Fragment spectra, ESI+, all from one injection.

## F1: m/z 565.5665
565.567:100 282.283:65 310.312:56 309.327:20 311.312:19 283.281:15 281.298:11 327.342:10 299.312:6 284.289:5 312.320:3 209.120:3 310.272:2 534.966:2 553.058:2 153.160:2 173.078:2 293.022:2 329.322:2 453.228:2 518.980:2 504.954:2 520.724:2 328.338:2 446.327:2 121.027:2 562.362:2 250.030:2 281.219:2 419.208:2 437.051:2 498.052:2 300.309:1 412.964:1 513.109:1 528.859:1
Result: Composition C36H73N2O2+; not identified further. A better scan would help confirm this. Elutes at 440 s.

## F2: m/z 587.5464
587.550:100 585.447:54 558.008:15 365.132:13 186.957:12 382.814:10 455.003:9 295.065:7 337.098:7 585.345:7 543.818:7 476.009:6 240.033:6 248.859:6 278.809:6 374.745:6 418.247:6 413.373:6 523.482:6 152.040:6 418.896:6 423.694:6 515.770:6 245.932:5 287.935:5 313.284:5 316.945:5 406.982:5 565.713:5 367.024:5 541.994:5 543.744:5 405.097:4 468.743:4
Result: Composition C36H72N2NaO2+; not identified further. This ion alone may not settle the call. Elutes at 445 s.

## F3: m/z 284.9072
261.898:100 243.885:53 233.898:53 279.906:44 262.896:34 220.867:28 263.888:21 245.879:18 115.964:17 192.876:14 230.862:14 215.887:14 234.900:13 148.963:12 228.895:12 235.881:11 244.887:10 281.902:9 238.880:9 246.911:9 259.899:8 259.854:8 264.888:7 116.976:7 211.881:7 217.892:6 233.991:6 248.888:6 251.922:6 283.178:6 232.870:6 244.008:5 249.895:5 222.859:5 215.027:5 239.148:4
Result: Likely inorganic or metal-containing ion. (p = 0.80). Elutes at 434 s.

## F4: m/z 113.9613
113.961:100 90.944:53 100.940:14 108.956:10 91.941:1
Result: Likely inorganic or metal-containing ion. (p = 0.80). Elutes at 455 s.

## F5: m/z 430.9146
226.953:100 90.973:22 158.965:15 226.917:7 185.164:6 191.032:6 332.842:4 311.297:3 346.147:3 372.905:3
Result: Likely inorganic or metal-containing ion. (p = 0.80). Elutes at 450 s.

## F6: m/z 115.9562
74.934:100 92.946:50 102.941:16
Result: Likely inorganic or metal-containing ion. (p = 0.80). Elutes at 437 s.

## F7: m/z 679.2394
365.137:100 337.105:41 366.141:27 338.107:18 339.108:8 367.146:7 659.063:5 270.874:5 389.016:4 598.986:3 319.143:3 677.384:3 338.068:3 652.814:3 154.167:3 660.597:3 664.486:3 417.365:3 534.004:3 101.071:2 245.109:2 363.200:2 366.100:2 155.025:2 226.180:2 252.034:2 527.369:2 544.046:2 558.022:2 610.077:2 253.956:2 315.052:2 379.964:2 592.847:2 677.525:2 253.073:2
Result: Ranked ion formulas (unconfirmed): C36H39O13+ 0.29; C29H43O18+ 0.12. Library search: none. Elutes at 433 s.

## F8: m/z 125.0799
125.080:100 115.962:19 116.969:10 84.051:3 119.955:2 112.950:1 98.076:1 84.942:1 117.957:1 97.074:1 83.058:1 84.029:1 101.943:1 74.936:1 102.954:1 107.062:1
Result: Likely inorganic or metal-containing ion. (p = 0.80). Elutes at 449 s.

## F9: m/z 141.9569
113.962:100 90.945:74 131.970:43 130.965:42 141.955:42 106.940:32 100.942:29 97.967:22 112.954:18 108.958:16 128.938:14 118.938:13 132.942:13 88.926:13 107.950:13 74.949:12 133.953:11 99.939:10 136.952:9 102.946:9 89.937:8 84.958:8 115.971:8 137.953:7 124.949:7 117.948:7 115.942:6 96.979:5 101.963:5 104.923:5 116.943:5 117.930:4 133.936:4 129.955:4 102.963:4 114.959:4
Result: Likely inorganic or metal-containing ion. (p = 0.80). Elutes at 452 s.

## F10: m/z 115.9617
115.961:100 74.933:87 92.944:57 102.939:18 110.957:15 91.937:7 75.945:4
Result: Likely inorganic or metal-containing ion. (p = 0.80). Elutes at 447 s.

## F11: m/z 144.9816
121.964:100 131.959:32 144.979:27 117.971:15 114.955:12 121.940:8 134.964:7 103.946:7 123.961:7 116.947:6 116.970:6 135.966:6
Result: Likely inorganic or metal-containing ion. (p = 0.80). Elutes at 435 s.

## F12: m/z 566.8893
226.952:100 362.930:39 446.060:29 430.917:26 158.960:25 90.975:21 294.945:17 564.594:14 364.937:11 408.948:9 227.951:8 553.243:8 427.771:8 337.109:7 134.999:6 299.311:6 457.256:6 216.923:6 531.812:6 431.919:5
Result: Likely inorganic or metal-containing ion. (p = 0.80). Elutes at 450 s.

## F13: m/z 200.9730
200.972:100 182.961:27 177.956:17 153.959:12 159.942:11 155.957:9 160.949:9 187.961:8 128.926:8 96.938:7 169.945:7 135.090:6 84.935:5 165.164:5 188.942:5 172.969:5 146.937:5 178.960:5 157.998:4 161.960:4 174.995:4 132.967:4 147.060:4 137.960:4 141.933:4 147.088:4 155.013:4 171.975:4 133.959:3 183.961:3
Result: Likely inorganic or metal-containing ion. A better scan would help confirm this. (p = 0.78). Elutes at 447 s.

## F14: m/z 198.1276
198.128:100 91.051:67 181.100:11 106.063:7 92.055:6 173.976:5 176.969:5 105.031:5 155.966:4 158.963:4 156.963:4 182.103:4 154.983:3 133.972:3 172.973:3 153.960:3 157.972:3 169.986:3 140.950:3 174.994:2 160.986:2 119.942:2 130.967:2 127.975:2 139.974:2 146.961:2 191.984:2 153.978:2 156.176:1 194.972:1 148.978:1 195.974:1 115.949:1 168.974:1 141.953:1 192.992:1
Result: Composition C14H16N+; not identified further. Elutes at 451 s.

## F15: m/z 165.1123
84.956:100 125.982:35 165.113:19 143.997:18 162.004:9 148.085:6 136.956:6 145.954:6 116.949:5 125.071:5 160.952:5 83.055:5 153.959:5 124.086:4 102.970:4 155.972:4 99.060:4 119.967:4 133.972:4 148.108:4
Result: Tentative composition C8H13N4+. A better scan would help confirm this. Much of the strong signal is not assigned to this ion. Elutes at 452 s.

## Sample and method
Organism or sample type: Homo sapiens
Mass spectrometer: maXis
Study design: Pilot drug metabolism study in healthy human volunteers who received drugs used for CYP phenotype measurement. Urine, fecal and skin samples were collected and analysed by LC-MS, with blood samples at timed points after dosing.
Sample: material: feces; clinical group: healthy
Project: DrugMetabolism
